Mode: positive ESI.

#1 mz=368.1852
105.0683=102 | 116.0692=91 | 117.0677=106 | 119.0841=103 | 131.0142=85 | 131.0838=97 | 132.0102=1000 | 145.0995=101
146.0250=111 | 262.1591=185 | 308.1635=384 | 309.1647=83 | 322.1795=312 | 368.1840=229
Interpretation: Likely formula C19H29NO4S ([M+H]+, ion C19H30NO4S+). Estimated probability 0.89. tR 399 s.
Peak formulas, by exact mass: 262.1591 = C19H20N+ | 145.0995 = C11H13+ | 132.0102 = C4H6NO2S+ | 131.0838 = C10H11+ | 119.0841 = C9H11+ | 116.0692 = C5H10NO2+ | 105.0683 = C8H9+

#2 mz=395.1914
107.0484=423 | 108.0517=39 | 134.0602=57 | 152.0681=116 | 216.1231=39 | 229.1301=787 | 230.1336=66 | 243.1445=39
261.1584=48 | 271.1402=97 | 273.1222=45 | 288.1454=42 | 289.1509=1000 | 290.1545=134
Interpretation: Likely formula C23H26N2O4 ([M+H]+, ion C23H27N2O4+). tR 402 s.

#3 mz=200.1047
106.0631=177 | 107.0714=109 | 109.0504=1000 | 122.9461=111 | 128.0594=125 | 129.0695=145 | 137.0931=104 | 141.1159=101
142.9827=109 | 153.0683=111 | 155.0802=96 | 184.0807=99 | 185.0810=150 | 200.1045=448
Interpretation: Likely formula C13H13NO ([M+H]+, ion C13H14NO+). This scan alone may not settle the call. Estimated probability 0.88. tR 415 s.
Peak formulas, by exact mass: 153.0683 = C12H9+ (CH5NO lost) | 129.0695 = C10H9+ (C3H5NO lost)

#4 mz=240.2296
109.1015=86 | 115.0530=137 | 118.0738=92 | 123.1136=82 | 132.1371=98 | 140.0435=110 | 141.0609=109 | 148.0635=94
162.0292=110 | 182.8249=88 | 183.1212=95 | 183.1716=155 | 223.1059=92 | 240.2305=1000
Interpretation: Tentative composition C15H30NO+. This scan alone may not settle the call. tR 420 s.

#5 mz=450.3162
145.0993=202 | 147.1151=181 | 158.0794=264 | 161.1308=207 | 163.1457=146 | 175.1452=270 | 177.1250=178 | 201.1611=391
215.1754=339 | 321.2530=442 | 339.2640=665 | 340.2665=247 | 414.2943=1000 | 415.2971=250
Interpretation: Ion formula C26H44NO5+; adduct and structure open. tR 437 s.

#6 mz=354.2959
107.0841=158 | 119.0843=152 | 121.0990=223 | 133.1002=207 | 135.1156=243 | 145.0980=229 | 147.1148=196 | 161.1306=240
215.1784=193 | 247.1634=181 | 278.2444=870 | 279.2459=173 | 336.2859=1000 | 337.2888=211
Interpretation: Ion formula C21H40NO3+; adduct and structure open. tR 441 s.

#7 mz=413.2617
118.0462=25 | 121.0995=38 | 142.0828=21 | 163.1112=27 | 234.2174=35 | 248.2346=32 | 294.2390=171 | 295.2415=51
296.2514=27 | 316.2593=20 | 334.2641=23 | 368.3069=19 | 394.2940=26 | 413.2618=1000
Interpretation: Tentative composition C24H38NaO4+. This scan alone may not settle the call. tR 449 s.

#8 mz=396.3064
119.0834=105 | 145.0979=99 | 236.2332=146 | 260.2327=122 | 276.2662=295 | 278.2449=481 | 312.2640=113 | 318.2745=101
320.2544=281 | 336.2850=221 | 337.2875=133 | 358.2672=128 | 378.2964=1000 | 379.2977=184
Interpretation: Tentative composition C23H42NO4+. This scan alone may not settle the call. Estimated probability 0.74. tR 467 s.
Peak formulas, by exact mass: 378.2964 = C23H40NO3+ (H2O lost) | 278.2449 = C18H32NO+ | 276.2662 = C19H34N+

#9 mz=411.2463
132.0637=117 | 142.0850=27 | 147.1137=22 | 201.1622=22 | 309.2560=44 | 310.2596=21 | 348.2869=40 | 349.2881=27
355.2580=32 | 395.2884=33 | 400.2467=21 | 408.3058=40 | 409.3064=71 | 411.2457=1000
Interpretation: Tentative composition C24H36NaO4+. This scan alone may not settle the call. tR 477 s.

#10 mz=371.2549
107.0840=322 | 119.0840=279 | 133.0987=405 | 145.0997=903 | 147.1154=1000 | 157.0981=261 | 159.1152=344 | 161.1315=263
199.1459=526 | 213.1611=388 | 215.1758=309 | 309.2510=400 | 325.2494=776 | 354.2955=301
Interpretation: Tentative composition C24H35O3+. Class: Steroids and steroid derivatives. This scan alone may not settle the call. Estimated probability 0.85. tR 478 s.
Peak formulas, by exact mass: 325.2494 = C23H33O+ (CH2O2 lost) | 199.1459 = C15H19+ | 161.1315 = C12H17+ | 159.1152 = C12H15+ | 147.1154 = C11H15+ | 145.0997 = C11H13+ | 119.0840 = C9H11+ | 107.0840 = C8H11+

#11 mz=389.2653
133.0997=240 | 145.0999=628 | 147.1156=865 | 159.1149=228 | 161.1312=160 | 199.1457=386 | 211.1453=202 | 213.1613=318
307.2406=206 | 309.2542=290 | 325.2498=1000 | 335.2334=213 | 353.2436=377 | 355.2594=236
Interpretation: Ion formula C24H37O4+; adduct and structure open. This scan alone may not settle the call. Estimated probability 0.97. tR 484 s.
Structure candidates for C24H36O4 [M+H]+, most likely first: 3,12-Diketocholanic acid, CC(CCC(=O)O)C1CCC2C3CCC4CC(=O)CCC4(C)C3CC(=O)C12C (0.30) | CC(C=CC(=O)O)C1CCC2C3C(=O)CC4CC(O)CCC4(C)C3CCC12C (0.04) | other (0.66)
Peak formulas, by exact mass: 353.2436 = C24H33O2+ (2 H2O lost) | 335.2334 = C24H31O+ (3 H2O lost) | 325.2498 = C23H33O+ (CH2O2 + H2O lost) | 309.2542 = C23H33+ (CH4O4 lost) | 307.2406 = C23H31+ (CH6O4 lost) | 213.1613 = C16H21+ | 199.1457 = C15H19+ | 161.1312 = C12H17+ | 159.1149 = C12H15+ | 147.1156 = C11H15+ | 145.0999 = C11H13+ | 133.0997 = C10H13+

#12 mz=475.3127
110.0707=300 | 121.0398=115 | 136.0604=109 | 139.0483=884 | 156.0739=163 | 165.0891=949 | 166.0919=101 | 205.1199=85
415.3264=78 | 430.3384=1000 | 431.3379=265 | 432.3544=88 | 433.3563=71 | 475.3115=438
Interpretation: Tentative composition C27H43N2O5+. This scan alone may not settle the call. Estimated probability 0.74. tR 485 s.
Peak formulas, by exact mass: 475.3115 = precursor | 165.0891 = C10H13O2+ | 136.0604 = C4H10NO4+ | 121.0398 = C6H5N2O+

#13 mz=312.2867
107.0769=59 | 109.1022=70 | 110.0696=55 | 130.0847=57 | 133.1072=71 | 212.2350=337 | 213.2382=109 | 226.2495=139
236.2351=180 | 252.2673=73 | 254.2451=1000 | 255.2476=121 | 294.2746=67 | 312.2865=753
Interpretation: Tentative composition C19H38NO2+. Estimated probability 0.54. tR 486 s.
Peak formulas, by exact mass: 312.2865 = precursor | 254.2451 = C16H32NO+ (C3H6O lost) | 252.2673 = C17H34N+ (C2H4O2 lost) | 236.2351 = C16H30N+ (C3H8O2 lost) | 212.2350 = C14H30N+ | 130.0847 = C6H12NO2+ | 109.1022 = C8H13+

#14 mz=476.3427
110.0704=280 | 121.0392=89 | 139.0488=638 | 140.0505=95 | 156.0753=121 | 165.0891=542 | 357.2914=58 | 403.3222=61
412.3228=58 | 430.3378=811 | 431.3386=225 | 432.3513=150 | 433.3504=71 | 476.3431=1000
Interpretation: Tentative composition C27H46N3O4+. This scan alone may not settle the call. Estimated probability 0.69. tR 486 s.
Peak formulas, by exact mass: 476.3431 = precursor | 430.3378 = C26H44N3O2+ (CH2O2 lost) | 403.3222 = C26H43O3+ (CH3N3O lost) | 357.2914 = C23H37N2O+ | 156.0753 = C6H10N3O2+ | 139.0488 = C6H7N2O2+ | 121.0392 = C6H5N2O+ | 110.0704 = C5H8N3+

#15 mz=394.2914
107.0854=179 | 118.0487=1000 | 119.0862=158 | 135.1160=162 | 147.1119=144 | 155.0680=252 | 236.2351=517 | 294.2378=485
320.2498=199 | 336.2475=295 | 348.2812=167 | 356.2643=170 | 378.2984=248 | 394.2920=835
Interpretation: Tentative composition C23H40NO4+. This scan alone may not settle the call. tR 487 s.

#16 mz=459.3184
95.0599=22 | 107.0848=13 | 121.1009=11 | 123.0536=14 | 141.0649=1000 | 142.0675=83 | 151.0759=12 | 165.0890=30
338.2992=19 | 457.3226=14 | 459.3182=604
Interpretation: Tentative composition C27H43N2O4+. This scan alone may not settle the call. Estimated probability 0.75. tR 492 s.
Peak formulas, by exact mass: 459.3182 = precursor | 141.0649 = C6H9N2O2+

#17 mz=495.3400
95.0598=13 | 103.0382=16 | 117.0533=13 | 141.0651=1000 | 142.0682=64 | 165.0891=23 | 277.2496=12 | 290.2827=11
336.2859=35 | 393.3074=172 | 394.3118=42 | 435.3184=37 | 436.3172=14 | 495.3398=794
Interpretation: Tentative composition C30H48NaO4+. Another ion of the same compound would help confirm this. Some main peaks are unassigned, so the spectrum may be mixed. tR 506 s.

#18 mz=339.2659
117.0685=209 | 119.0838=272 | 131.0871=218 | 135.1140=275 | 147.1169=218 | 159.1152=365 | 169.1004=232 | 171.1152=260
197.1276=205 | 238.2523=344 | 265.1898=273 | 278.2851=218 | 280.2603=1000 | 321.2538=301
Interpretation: Tentative composition C24H35O+. This scan alone may not settle the call. tR 508 s.

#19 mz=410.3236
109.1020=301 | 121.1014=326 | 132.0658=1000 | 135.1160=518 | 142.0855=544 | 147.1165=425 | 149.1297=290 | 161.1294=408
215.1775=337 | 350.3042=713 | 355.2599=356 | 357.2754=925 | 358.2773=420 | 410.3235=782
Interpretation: Tentative composition C24H44NO4+. Estimated probability 0.72. tR 512 s.
Peak formulas, by exact mass: 410.3235 = precursor | 357.2754 = C24H37O2+ (2 H2O + NH3 lost) | 350.3042 = C22H40NO2+ (C2H4O2 lost) | 215.1775 = C16H23+ | 147.1165 = C11H15+ | 142.0855 = C7H12NO2+ | 135.1160 = C10H15+ | 132.0658 = C5H10NO3+ | 121.1014 = C9H13+ | 109.1020 = C8H13+

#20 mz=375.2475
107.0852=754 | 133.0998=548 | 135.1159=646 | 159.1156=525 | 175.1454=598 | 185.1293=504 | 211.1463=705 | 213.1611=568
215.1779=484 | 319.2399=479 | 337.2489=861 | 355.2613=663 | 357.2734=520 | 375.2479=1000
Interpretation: Tentative composition C21H36NaO4+. Another ion of the same compound would help confirm this. Estimated probability 0.54. tR 517 s.
Peak formulas, by exact mass: 375.2479 = precursor | 107.0852 = C8H11+

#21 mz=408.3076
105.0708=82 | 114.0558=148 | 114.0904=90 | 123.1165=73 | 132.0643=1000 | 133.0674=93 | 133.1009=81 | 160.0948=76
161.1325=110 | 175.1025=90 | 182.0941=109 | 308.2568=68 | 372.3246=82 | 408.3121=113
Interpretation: Tentative composition C24H42NO4+. Estimated probability 0.73. tR 522 s.
Peak formulas, by exact mass: 408.3121 = precursor | 308.2568 = C19H34NO2+ | 161.1325 = C12H17+ | 133.1009 = C10H13+ | 132.0643 = C5H10NO3+ | 123.1165 = C9H15+ | 114.0904 = C6H12NO+ | 114.0558 = C5H8NO2+ | 105.0708 = C8H9+

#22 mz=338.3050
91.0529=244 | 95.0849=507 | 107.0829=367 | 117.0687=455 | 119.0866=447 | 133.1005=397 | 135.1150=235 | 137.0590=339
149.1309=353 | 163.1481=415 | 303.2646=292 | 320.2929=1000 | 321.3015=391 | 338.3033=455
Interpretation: Tentative composition C21H40NO2+. Estimated probability 0.66. tR 526 s.
Structure candidates for C21H36O2 [M+NH4]+, most likely first: pregnanediol, CC(O)C1CCC2C3CCC4CC(O)CCC4(C)C3CCC12C (0.28) | other (0.72)
Peak formulas, by exact mass: 338.3033 = precursor | 320.2929 = C21H38NO+ (H2O lost) | 303.2646 = C21H35O+ (H2O + NH3 lost) | 163.1481 = C12H19+ | 149.1309 = C11H17+ | 137.0590 = C8H9O2+ | 135.1150 = C10H15+ | 133.1005 = C10H13+ | 119.0866 = C9H11+ | 117.0687 = C9H9+ | 95.0849 = C7H11+ | 91.0529 = C7H7+

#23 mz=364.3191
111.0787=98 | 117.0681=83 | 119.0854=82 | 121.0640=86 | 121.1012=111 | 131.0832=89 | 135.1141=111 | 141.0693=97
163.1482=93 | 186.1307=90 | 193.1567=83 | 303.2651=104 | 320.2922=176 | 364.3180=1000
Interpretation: Tentative composition C23H42NO2+. Estimated probability 0.84. tR 527 s.
Peak formulas, by exact mass: 364.3180 = precursor | 320.2922 = C21H38NO+ (C2H4O lost) | 303.2651 = C21H35O+ (C2H7NO lost) | 193.1567 = C13H21O+ | 163.1482 = C12H19+ | 141.0693 = C11H9+ | 121.1012 = C9H13+ | 121.0640 = C8H9O+ | 119.0854 = C9H11+ | 117.0681 = C9H9+ | 111.0787 = C7H11O+

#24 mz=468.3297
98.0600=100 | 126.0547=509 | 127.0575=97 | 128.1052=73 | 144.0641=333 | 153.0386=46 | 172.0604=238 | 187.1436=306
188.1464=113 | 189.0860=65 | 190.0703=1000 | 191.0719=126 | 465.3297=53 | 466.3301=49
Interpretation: Tentative composition C26H46NO6+. This scan alone may not settle the call. Estimated probability 0.85. tR 540 s.
Peak formulas, by exact mass: 190.0703 = C7H12NO5+ | 172.0604 = C7H10NO4+ | 153.0386 = C4H9O6+ | 144.0641 = C6H10NO3+ | 128.1052 = C7H14NO+ | 126.0547 = C6H8NO2+ | 98.0600 = C5H8NO+

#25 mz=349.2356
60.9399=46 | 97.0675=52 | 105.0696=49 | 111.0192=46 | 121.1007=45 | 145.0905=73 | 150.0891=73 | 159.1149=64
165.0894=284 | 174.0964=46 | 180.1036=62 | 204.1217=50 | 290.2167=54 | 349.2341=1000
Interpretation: Tentative composition C21H33O4+. This scan alone may not settle the call. tR 544 s.

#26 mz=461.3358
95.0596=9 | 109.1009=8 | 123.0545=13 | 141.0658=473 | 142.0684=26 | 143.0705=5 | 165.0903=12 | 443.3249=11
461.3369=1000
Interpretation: Tentative composition C27H45N2O4+. This scan alone may not settle the call. Estimated probability 0.69. tR 545 s.
Peak formulas, by exact mass: 461.3369 = precursor | 141.0658 = C6H9N2O2+

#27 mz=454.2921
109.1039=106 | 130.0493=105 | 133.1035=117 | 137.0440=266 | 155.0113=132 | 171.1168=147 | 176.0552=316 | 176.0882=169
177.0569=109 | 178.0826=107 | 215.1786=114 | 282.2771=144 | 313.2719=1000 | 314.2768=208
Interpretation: Tentatively the lipid LPE 16:0 (C21H44NO7P, [M+H]+). tR 547 s.

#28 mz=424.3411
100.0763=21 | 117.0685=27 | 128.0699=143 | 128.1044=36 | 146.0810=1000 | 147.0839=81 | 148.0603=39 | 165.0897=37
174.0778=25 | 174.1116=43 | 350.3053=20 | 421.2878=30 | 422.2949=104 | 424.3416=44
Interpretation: Tentative composition C25H46NO4+. Estimated probability 0.81. tR 548 s.
Peak formulas, by exact mass: 424.3416 = precursor | 174.1116 = C8H16NO3+ | 146.0810 = C6H12NO3+ | 128.0699 = C6H10NO2+

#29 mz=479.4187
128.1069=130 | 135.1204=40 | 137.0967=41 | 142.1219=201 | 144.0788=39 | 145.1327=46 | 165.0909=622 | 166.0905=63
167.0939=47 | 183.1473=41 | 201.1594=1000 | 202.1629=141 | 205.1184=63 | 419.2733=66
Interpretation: Tentative composition C29H55N2O3+. This scan alone may not settle the call. Estimated probability 0.70. tR 550 s.
Peak formulas, by exact mass: 201.1594 = C10H21N2O2+ | 183.1473 = C10H19N2O+ | 165.0909 = C10H13O2+ | 145.1327 = C7H17N2O+ | 142.1219 = C8H16NO+ | 137.0967 = C9H13O+ | 128.1069 = C7H14NO+

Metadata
Listed for the study as a whole: Homo sapiens, Rattus norvegicus
Acquired on: maXis
Preparation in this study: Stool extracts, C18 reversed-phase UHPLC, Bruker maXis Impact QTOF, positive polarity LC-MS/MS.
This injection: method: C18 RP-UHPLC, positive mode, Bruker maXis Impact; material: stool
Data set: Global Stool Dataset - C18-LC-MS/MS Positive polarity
